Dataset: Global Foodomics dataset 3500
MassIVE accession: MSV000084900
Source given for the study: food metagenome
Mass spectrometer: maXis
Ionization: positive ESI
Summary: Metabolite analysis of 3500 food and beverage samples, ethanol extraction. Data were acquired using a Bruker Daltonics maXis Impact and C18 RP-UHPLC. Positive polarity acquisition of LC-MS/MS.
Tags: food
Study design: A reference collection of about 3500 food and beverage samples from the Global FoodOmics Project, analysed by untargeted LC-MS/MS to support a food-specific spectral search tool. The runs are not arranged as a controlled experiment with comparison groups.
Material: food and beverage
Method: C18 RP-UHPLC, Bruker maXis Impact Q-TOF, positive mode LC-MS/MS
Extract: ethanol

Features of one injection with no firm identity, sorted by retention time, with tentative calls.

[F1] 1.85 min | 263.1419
MZ = 104.0527; RelativeIntensity = 100; ann = C4H10NS+ / MZ = 61.0130; RelativeIntensity = 40 / MZ = 141.1010; RelativeIntensity = 37; ann = C7H13N2O+ / MZ = 169.1324; RelativeIntensity = 26; ann = C9H17N2O+ / MZ = 86.0966; RelativeIntensity = 21; ann = C5H12N+
MZ = 215.1381; RelativeIntensity = 21; ann = C10H19N2O3+ / MZ = 132.0999; RelativeIntensity = 17 / MZ = 172.1156; RelativeIntensity = 15; ann = C9H18NS+ / MZ = 113.1075; RelativeIntensity = 15; ann = C6H13N2+ / MZ = 120.0805; RelativeIntensity = 10
Interpretation: Ion C11H23N2O3S+, likely [M+H]+ of C11H22N2O3S; structure open. Likely class: Carboxylic acids and derivatives.
Chance of each structure for C11H22N2O3S [M+H]+: methionylisoleucine, CCC(C)C(NC(=O)C(N)CCSC)C(=O)O 0.29; not listed 0.71

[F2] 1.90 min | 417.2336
MZ = 173.1282; RelativeIntensity = 100; ann = C8H17N2O2+ / MZ = 201.1231; RelativeIntensity = 51; ann = C9H17N2O3+ / MZ = 136.0752; RelativeIntensity = 36; ann = C8H10NO+ / MZ = 86.0973; RelativeIntensity = 29 / MZ = 157.1332; RelativeIntensity = 28; ann = C8H17N2O+
MZ = 229.1559; RelativeIntensity = 25; ann = C14H19N3+• / MZ = 185.1288; RelativeIntensity = 15; ann = C9H17N2O2+ / MZ = 120.0810; RelativeIntensity = 15 / MZ = 72.0819; RelativeIntensity = 14 / MZ = 129.1028; RelativeIntensity = 14
Interpretation: Ion formula probably C18H33N4O7+. The call may need more than this one scan.

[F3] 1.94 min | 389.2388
MZ = 196.1438; RelativeIntensity = 100; ann = C10H18N3O+ / MZ = 197.1277; RelativeIntensity = 95; ann = C10H17N2O2+ / MZ = 129.0652; RelativeIntensity = 59; ann = C5H9N2O2+ / MZ = 214.1541; RelativeIntensity = 59; ann = C10H20N3O2+ / MZ = 86.0970; RelativeIntensity = 55; ann = C5H12N+
MZ = 129.1026; RelativeIntensity = 54 / MZ = 150.0580; RelativeIntensity = 34 / MZ = 173.1282; RelativeIntensity = 30; ann = C8H17N2O2+ / MZ = 169.1316; RelativeIntensity = 28 / MZ = 104.0528; RelativeIntensity = 19
Interpretation: Ion C17H33N4O6+, likely [M+H]+ of C17H32N4O6; structure open.

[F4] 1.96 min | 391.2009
MZ = 196.1444; RelativeIntensity = 100; ann = C10H18N3O+ / MZ = 197.1287; RelativeIntensity = 79; ann = C10H17N2O2+ / MZ = 129.0653; RelativeIntensity = 50; ann = C5H9N2O2+ / MZ = 214.1544; RelativeIntensity = 49; ann = C10H20N3O2+ / MZ = 86.0969; RelativeIntensity = 33; ann = C5H12N+
MZ = 150.0571; RelativeIntensity = 33; ann = C5H12NO2S+ / MZ = 169.1320; RelativeIntensity = 25; ann = C9H17N2O+ / MZ = 129.1018; RelativeIntensity = 23 / MZ = 133.0299; RelativeIntensity = 18 / MZ = 84.0454; RelativeIntensity = 17
Interpretation: Tentatively Gln-Leu-Met, CSCCC(NC(=O)C(CC(C)C)NC(=O)C(N)CCC(N)=O)C(=O)O or a related isomer (C16H30N4O5S, [M+H]+). Likely class: Polypeptides.
Chance of each structure for C16H30N4O5S [M+H]+: Gln-Leu-Met, CSCCC(NC(=O)C(CC(C)C)NC(=O)C(N)CCC(N)=O)C(=O)O 0.17; Gln-Ile-Met, CCC(C)C(NC(=O)C(N)CCC(N)=O)C(=O)NC(CCSC)C(=O)O 0.14; not listed 0.69

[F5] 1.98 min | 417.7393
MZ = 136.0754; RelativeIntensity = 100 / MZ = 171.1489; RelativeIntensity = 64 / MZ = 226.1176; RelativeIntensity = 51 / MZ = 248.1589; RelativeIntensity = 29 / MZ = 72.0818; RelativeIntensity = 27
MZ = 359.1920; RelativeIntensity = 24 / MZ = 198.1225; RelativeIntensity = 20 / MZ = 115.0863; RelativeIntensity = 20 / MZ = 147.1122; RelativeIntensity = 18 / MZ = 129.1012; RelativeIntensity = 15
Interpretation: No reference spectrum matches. No confident formula. Low-mass fragments fit 147.1122 C6H15N2O2+, 115.0863 C5H11N2O+.

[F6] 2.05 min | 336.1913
MZ = 120.0804; RelativeIntensity = 100 / MZ = 121.0830; RelativeIntensity = 13 / MZ = 219.1505; RelativeIntensity = 12 / MZ = 170.0915; RelativeIntensity = 7; ann = C7H12N3O2+ / MZ = 129.1024; RelativeIntensity = 7
MZ = 136.0749; RelativeIntensity = 6; ann = C8H10NO+ / MZ = 72.0795; RelativeIntensity = 5; ann = C4H10N+ / MZ = 110.0698; RelativeIntensity = 4
Interpretation: Tentatively Phe-Ile-Gly, CCC(C)C(NC(=O)C(N)Cc1ccccc1)C(=O)NCC(=O)O or a related isomer (C17H25N3O4, [M+H]+).
Chance of each structure for C17H25N3O4 [M+H]+: Phe-Leu-Gly, CC(C)CC(NC(=O)C(N)Cc1ccccc1)C(=O)NCC(=O)O 0.11; Phe-Ile-Gly, CCC(C)C(NC(=O)C(N)Cc1ccccc1)C(=O)NCC(=O)O 0.10; not listed 0.79

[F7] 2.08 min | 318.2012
MZ = 86.0965; RelativeIntensity = 100; ann = C5H12N+ / MZ = 173.1283; RelativeIntensity = 71; ann = C8H17N2O2+ / MZ = 199.1811; RelativeIntensity = 31; ann = C11H23N2O+ / MZ = 120.0807; RelativeIntensity = 18 / MZ = 128.1070; RelativeIntensity = 17; ann = C7H14NO+
MZ = 136.0754; RelativeIntensity = 14; ann = C8H10NO+ / MZ = 174.1305; RelativeIntensity = 12 / MZ = 129.0993; RelativeIntensity = 9 / MZ = 84.0810; RelativeIntensity = 8; ann = C5H10N+ / MZ = 110.0699; RelativeIntensity = 8; ann = C5H8N3+
Interpretation: Ion C14H28N3O5+, likely [M+H]+ of C14H27N3O5; structure open. Likely class: Carboxylic acids and derivatives. This scan alone may not settle the call.
Chance of each structure for C14H27N3O5 [M+H]+: Ser-Val-Leu, CC(C)CC(NC(=O)C(NC(=O)C(N)CO)C(C)C)C(=O)O 0.11; Ser-Val-Ile, CCC(C)C(NC(=O)C(NC(=O)C(N)CO)C(C)C)C(=O)O 0.06; not listed 0.83

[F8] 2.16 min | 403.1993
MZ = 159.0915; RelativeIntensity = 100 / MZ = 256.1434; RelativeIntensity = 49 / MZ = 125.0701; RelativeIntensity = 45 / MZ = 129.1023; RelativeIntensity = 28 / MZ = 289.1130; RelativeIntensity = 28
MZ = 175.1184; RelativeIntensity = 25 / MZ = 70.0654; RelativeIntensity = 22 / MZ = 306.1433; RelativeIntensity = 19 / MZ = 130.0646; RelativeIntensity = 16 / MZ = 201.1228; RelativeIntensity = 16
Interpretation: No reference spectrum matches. No confident formula. Low-mass fragments fit 130.0646 C9H8N+, 70.0654 C4H8N+. Often a marker: 130.0646 (indole methylene), 70.0654 (proline immonium); isomers are possible.

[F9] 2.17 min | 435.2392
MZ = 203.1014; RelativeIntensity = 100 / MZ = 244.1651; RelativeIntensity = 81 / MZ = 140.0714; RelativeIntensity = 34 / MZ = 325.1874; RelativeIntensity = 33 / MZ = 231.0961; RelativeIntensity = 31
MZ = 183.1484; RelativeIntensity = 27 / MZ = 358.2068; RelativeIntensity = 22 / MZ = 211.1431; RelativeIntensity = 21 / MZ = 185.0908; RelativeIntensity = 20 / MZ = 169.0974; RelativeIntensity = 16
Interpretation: Likely magnesium adduct ion: MgC15H38N3O8Na+.

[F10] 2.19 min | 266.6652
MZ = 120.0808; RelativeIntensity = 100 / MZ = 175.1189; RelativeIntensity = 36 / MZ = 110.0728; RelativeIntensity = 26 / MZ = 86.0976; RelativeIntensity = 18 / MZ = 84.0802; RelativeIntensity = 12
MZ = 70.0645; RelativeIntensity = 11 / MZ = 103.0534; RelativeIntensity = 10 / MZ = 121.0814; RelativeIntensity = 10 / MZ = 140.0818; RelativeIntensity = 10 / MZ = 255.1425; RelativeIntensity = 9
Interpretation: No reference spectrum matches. No confident formula.

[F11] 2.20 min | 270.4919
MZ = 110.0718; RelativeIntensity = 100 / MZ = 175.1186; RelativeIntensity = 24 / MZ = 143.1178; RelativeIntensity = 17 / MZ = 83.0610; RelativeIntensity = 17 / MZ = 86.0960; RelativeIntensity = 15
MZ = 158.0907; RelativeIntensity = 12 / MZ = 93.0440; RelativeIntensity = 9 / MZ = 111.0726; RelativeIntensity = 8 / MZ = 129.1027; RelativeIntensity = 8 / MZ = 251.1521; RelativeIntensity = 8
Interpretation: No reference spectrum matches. No confident formula.

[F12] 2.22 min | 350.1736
MZ = 173.1284; RelativeIntensity = 100; ann = C8H17N2O2+ / MZ = 86.0972; RelativeIntensity = 29; ann = C5H12N+ / MZ = 128.1065; RelativeIntensity = 14; ann = C7H14NO+ / MZ = 136.0747; RelativeIntensity = 12; ann = C8H10NO+ / MZ = 174.1310; RelativeIntensity = 12
MZ = 143.1193; RelativeIntensity = 7 / MZ = 129.1020; RelativeIntensity = 7 / MZ = 150.0544; RelativeIntensity = 6; ann = C8H8NO2+ / MZ = 110.0709; RelativeIntensity = 6; ann = C5H8N3+ / MZ = 104.0535; RelativeIntensity = 5; ann = C4H10NS+
Interpretation: Ion C14H28N3O5S+, likely [M+H]+ of C14H27N3O5S; structure open. Likely class: Carboxylic acids and derivatives.
Chance of each structure for C14H27N3O5S [M+H]+: Ser-Leu-Met, CSCCC(NC(=O)C(CC(C)C)NC(=O)C(N)CO)C(=O)O 0.06; Ser-Ile-Met, CCC(C)C(NC(=O)C(N)CO)C(=O)NC(CCSC)C(=O)O 0.05; not listed 0.89

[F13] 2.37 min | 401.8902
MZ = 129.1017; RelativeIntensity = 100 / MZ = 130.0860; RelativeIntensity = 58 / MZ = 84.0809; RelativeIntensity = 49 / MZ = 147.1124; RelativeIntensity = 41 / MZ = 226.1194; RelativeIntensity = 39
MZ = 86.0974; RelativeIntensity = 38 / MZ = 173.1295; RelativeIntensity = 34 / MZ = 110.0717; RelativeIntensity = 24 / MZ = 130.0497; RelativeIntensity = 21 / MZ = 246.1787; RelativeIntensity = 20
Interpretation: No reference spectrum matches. No confident formula. Low-mass fragments fit 130.0497 C5H8NO3+, 84.0809 C5H10N+. Often a marker: 84.0809 (lysine or pipecolate immonium); isomers are possible.

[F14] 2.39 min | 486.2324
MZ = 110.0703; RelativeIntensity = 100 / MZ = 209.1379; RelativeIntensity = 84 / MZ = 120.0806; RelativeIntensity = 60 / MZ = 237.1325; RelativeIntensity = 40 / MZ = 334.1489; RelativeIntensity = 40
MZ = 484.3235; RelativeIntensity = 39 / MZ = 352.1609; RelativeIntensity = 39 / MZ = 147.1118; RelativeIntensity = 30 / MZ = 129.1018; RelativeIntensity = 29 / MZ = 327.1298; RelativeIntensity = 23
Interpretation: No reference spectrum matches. No confident formula. Low-mass fragments fit 147.1118 C6H15N2O2+, 110.0703 C5H8N3+. Often a marker: 110.0703 (histidine immonium); isomers are possible.

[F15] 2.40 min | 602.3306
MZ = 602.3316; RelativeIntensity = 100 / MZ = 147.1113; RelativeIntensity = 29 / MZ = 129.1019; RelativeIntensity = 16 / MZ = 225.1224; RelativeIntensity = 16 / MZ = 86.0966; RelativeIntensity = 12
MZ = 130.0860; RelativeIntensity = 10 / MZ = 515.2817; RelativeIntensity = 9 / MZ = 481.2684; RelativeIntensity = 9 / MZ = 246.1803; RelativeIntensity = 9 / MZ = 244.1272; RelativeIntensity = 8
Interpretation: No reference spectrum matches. No confident formula. Low-mass fragments fit 147.1113 C6H15N2O2+, 86.0966 C5H12N+. Often a marker: 86.0966 (leucine or isoleucine immonium); isomers are possible.

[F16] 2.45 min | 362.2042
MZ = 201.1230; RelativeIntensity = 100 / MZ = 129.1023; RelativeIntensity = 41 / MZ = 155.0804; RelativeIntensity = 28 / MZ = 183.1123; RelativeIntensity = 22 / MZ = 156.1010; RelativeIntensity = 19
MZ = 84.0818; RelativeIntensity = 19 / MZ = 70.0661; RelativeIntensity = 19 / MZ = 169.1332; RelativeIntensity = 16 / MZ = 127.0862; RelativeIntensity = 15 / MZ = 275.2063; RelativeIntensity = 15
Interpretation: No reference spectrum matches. No confident formula.

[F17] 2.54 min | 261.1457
MZ = 120.0809; RelativeIntensity = 100 / MZ = 86.0966; RelativeIntensity = 23; ann = C5H12N+ / MZ = 116.0702; RelativeIntensity = 23; ann = C5H10NO2+ / MZ = 84.0826; RelativeIntensity = 12 / MZ = 129.1037; RelativeIntensity = 10
MZ = 132.1016; RelativeIntensity = 9; ann = C6H14NO2+ / MZ = 103.0526; RelativeIntensity = 8 / MZ = 102.0535; RelativeIntensity = 8 / MZ = 70.0656; RelativeIntensity = 7; ann = C4H8N+ / MZ = 173.1234; RelativeIntensity = 6
Interpretation: Ion C11H21N2O5+, likely [M+H]+ of C11H20N2O5; structure open. Likely class: Carboxylic acids and derivatives.

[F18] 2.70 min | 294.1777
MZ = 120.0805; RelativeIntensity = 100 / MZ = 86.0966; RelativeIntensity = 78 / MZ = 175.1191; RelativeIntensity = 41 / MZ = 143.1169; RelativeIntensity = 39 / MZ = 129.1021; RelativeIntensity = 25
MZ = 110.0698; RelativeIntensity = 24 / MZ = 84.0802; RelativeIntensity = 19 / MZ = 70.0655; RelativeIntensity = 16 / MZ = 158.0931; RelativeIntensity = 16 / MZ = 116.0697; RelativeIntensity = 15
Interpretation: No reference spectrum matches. No confident formula. Low-mass fragments fit 116.0697 C5H10NO2+, 86.0966 C5H12N+, 84.0802 C5H10N+, 70.0655 C4H8N+. Often a marker: 86.0966 (leucine or isoleucine immonium), 84.0802 (lysine or pipecolate immonium), 70.0655 (proline immonium); isomers are possible.

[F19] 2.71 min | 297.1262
MZ = 120.0804; RelativeIntensity = 100 / MZ = 110.0721; RelativeIntensity = 15 / MZ = 175.1181; RelativeIntensity = 14 / MZ = 84.0798; RelativeIntensity = 13; ann = C5H10N+ / MZ = 129.1017; RelativeIntensity = 13
MZ = 86.0966; RelativeIntensity = 11; ann = C5H12N+ / MZ = 121.0836; RelativeIntensity = 9 / MZ = 84.0451; RelativeIntensity = 9; ann = C4H6NO+ / MZ = 156.0750; RelativeIntensity = 8 / MZ = 136.0771; RelativeIntensity = 8
Interpretation: Tentatively H-Phe-Met-OH, CSCCC(NC(=O)C(N)Cc1ccccc1)C(=O)O or a related isomer (C14H20N2O3S, [M+H]+). Likely class: Carboxylic acids and derivatives.
Chance of each structure for C14H20N2O3S [M+H]+: H-Phe-Met-OH, CSCCC(NC(=O)C(N)Cc1ccccc1)C(=O)O 0.67; not listed 0.33

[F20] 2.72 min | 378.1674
MZ = 201.1233; RelativeIntensity = 100; ann = C9H17N2O3+ / MZ = 86.0960; RelativeIntensity = 49; ann = C5H12N+ / MZ = 110.0716; RelativeIntensity = 40; ann = C5H8N3+ / MZ = 156.1012; RelativeIntensity = 39; ann = C8H14NO2+ / MZ = 141.1003; RelativeIntensity = 34
MZ = 143.1176; RelativeIntensity = 27; ann = C7H15N2O+ / MZ = 155.1171; RelativeIntensity = 26; ann = C8H15N2O+ / MZ = 200.1397; RelativeIntensity = 22; ann = C9H18N3O2+ / MZ = 235.1177; RelativeIntensity = 20; ann = C10H19O6+ / MZ = 183.1133; RelativeIntensity = 19; ann = C9H15N2O2+
Interpretation: Ion C15H28N3O6S+, likely [M+H]+ of C15H27N3O6S; structure open. Likely class: Polypeptides.
Chance of each structure for C15H27N3O6S [M+H]+: Asp-Leu-Met, CSCCC(NC(=O)C(CC(C)C)NC(=O)C(N)CC(=O)O)C(=O)O 0.06; Asp-Ile-Met, CCC(C)C(NC(=O)C(N)CC(=O)O)C(=O)NC(CCSC)C(=O)O 0.06; not listed 0.88

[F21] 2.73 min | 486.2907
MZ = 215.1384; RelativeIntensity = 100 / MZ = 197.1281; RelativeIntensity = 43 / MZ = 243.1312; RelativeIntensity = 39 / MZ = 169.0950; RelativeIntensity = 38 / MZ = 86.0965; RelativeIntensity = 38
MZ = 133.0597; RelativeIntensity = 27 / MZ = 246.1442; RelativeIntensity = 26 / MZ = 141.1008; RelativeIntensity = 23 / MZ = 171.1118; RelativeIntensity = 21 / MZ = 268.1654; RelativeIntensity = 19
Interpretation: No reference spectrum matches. No confident formula. Low-mass fragments fit 86.0965 C5H12N+. Often a marker: 86.0965 (leucine or isoleucine immonium); isomers are possible.

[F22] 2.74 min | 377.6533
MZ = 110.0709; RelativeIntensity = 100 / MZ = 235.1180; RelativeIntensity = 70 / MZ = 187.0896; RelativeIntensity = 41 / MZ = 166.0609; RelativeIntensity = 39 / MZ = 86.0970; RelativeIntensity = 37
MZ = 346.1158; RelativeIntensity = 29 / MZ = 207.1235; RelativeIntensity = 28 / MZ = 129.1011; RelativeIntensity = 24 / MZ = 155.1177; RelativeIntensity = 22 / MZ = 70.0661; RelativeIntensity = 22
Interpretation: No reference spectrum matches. No confident formula. Low-mass fragments fit 86.0970 C5H12N+. Often a marker: 86.0970 (leucine or isoleucine immonium); isomers are possible.

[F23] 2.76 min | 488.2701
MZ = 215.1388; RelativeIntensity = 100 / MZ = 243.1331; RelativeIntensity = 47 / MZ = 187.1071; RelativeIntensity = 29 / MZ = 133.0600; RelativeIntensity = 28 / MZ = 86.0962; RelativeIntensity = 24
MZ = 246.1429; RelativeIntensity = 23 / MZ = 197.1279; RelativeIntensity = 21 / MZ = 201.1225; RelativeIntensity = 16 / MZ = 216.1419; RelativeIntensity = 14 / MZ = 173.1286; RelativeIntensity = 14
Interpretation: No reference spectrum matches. No confident formula. Low-mass fragments fit 86.0962 C5H12N+. Often a marker: 86.0962 (leucine or isoleucine immonium); isomers are possible.

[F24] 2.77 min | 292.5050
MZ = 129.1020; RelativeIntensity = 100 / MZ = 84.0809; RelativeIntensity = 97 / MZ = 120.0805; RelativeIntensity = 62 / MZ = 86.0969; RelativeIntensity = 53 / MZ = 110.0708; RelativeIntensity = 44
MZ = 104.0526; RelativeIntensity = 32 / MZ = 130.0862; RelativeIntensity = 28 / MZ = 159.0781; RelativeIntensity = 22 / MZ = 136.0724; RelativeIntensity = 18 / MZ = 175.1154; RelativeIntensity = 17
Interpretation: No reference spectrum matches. No confident formula. Low-mass fragments fit 86.0969 C5H12N+, 84.0809 C5H10N+. Often a marker: 86.0969 (leucine or isoleucine immonium), 84.0809 (lysine or pipecolate immonium); isomers are possible.

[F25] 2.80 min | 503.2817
MZ = 143.1174; RelativeIntensity = 100; ann = C7H15N2O+ / MZ = 285.1545; RelativeIntensity = 68 / MZ = 186.1228; RelativeIntensity = 61; ann = C8H16N3O2+ / MZ = 171.1124; RelativeIntensity = 53; ann = C8H15N2O2+ / MZ = 214.1187; RelativeIntensity = 24; ann = C9H16N3O3+
MZ = 86.0971; RelativeIntensity = 16; ann = C5H12N+ / MZ = 169.0955; RelativeIntensity = 12; ann = C6H11N5O+• / MZ = 141.1015; RelativeIntensity = 12; ann = C7H13N2O+ / MZ = 87.0565; RelativeIntensity = 10 / MZ = 286.1558; RelativeIntensity = 9
Interpretation: Ion C21H39N6O8+, likely [M+H]+ of C21H38N6O8; structure open. This scan alone may not settle the call.

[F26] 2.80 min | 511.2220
MZ = 136.0751; RelativeIntensity = 100; ann = C8H10NO+ / MZ = 201.1052; RelativeIntensity = 99; ann = C9H17N2OS+ / MZ = 348.1582; RelativeIntensity = 77 / MZ = 229.0996; RelativeIntensity = 68 / MZ = 251.1045; RelativeIntensity = 59
MZ = 233.1268; RelativeIntensity = 51; ann = C13H17N2O2+ / MZ = 261.1208; RelativeIntensity = 48 / MZ = 153.1022; RelativeIntensity = 43; ann = C8H13N2O+ / MZ = 169.0961; RelativeIntensity = 37; ann = C8H13N2O2+ / MZ = 511.2209; RelativeIntensity = 35; ann = precursor
Interpretation: Ion formula probably C23H35N4O7S+.
Chance of each structure for C23H34N4O7S [M+H]+: CSCCC(NC(=O)C1CCCN1C(=O)C(N)Cc1ccc(O)cc1)C(=O)NC(C(=O)O)C(C)O (in silico) 0.09; CSCCC(N)C(=O)N1CCCC1C(=O)NC(Cc1ccc(O)cc1)C(=O)NC(C(=O)O)C(C)O (in silico) 0.03; not listed 0.88

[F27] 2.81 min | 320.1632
MZ = 143.1166; RelativeIntensity = 100; ann = C7H15N2O+ / MZ = 86.0972; RelativeIntensity = 95; ann = C5H12N+ / MZ = 110.0709; RelativeIntensity = 64; ann = C5H8N3+ / MZ = 187.1438; RelativeIntensity = 52; ann = C9H19N2O2+ / MZ = 127.0880; RelativeIntensity = 47
MZ = 159.0915; RelativeIntensity = 41; ann = C10H11N2+ / MZ = 120.0804; RelativeIntensity = 39 / MZ = 170.0588; RelativeIntensity = 28 / MZ = 129.1010; RelativeIntensity = 27 / MZ = 70.0677; RelativeIntensity = 26
Interpretation: Ion C13H26N3O4S+, likely [M+H]+ of C13H25N3O4S; structure open.
Chance of each structure for C13H25N3O4S [M+H]+: Ile-Gly-Met, CCC(C)C(N)C(=O)NCC(=O)NC(CCSC)C(=O)O 0.21; Gly-Leu-Met, CSCCC(NC(=O)C(CC(C)C)NC(=O)CN)C(=O)O 0.16; Leu-Gly-Met, CSCCC(NC(=O)CNC(=O)C(N)CC(C)C)C(=O)O 0.12; Gly-Ile-Met, CCC(C)C(NC(=O)CN)C(=O)NC(CCSC)C(=O)O 0.06; Ala-Val-Met, CSCCC(NC(=O)C(NC(=O)C(C)N)C(C)C)C(=O)O 0.04; not listed 0.41

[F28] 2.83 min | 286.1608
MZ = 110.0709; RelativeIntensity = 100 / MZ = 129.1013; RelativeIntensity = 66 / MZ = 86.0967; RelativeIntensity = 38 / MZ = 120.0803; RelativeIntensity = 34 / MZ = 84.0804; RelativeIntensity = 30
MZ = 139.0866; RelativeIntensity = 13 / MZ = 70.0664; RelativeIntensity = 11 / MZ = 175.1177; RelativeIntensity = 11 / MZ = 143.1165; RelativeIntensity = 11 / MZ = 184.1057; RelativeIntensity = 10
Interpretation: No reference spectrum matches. No confident formula. Low-mass fragments fit 86.0967 C5H12N+, 84.0804 C5H10N+. Often a marker: 86.0967 (leucine or isoleucine immonium), 84.0804 (lysine or pipecolate immonium); isomers are possible.

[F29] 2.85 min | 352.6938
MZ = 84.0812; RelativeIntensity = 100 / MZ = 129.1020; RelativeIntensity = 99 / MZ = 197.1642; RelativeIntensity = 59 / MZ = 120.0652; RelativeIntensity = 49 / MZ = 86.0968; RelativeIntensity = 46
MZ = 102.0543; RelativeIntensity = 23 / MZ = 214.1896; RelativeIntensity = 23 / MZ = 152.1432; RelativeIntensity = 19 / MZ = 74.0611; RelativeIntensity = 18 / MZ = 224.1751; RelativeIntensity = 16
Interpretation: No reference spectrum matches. No confident formula. Low-mass fragments fit 152.1432 C10H18N+, 102.0543 C4H8NO2+, 86.0968 C5H12N+, 84.0812 C5H10N+. Often a marker: 86.0968 (leucine or isoleucine immonium), 84.0812 (lysine or pipecolate immonium); isomers are possible.

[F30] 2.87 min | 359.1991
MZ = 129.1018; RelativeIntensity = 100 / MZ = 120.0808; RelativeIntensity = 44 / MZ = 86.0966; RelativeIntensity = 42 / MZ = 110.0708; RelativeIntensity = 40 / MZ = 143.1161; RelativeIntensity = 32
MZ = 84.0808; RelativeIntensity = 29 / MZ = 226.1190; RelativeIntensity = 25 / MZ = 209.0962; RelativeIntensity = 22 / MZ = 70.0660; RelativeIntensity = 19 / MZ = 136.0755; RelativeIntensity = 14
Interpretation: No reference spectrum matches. No confident formula. Low-mass fragments fit 86.0966 C5H12N+, 84.0808 C5H10N+, 70.0660 C4H8N+. Often a marker: 86.0966 (leucine or isoleucine immonium), 84.0808 (lysine or pipecolate immonium), 70.0660 (proline immonium); isomers are possible.

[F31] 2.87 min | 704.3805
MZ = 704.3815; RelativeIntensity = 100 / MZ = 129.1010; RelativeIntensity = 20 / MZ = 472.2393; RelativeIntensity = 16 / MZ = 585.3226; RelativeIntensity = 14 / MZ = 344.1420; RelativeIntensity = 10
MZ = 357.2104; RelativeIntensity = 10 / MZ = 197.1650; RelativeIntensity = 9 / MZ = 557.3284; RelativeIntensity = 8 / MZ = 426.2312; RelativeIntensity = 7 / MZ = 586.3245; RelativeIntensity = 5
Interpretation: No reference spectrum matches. No confident formula.

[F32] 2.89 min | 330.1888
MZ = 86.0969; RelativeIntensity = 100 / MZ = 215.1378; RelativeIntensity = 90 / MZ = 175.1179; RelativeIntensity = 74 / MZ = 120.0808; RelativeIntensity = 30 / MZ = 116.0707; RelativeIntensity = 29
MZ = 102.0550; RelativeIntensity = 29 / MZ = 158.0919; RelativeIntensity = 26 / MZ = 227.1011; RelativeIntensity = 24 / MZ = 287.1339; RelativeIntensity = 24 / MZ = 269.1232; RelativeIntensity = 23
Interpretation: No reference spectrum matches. No confident formula. Low-mass fragments fit 116.0707 C5H10NO2+, 102.0550 C4H8NO2+, 86.0969 C5H12N+. Often a marker: 86.0969 (leucine or isoleucine immonium); isomers are possible.

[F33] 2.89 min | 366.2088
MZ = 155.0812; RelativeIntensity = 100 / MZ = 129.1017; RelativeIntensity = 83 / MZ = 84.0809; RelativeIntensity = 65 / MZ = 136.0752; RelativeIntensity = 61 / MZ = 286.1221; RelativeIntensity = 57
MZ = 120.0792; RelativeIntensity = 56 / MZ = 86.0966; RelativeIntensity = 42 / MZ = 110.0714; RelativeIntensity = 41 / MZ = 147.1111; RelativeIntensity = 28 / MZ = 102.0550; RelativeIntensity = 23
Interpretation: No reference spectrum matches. No confident formula. Low-mass fragments fit 102.0550 C4H8NO2+, 86.0966 C5H12N+, 84.0809 C5H10N+. Often a marker: 86.0966 (leucine or isoleucine immonium), 84.0809 (lysine or pipecolate immonium); isomers are possible.

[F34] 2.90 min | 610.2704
MZ = 293.1105; RelativeIntensity = 100 / MZ = 265.1170; RelativeIntensity = 98; ann = C13H17N2O4+ / MZ = 136.0756; RelativeIntensity = 94; ann = C8H10NO+ / MZ = 422.1546; RelativeIntensity = 76; ann = C19H24N3O8+ / MZ = 169.0961; RelativeIntensity = 36; ann = C8H13N2O2+
MZ = 294.1156; RelativeIntensity = 34 / MZ = 217.0911; RelativeIntensity = 31; ann = C7H13N4O4+ / MZ = 364.1544; RelativeIntensity = 31; ann = C10H26N3O11+ / MZ = 197.1287; RelativeIntensity = 29; ann = C10H17N2O2+ / MZ = 215.1367; RelativeIntensity = 29
Interpretation: Ion formula probably C27H40N5O11+.
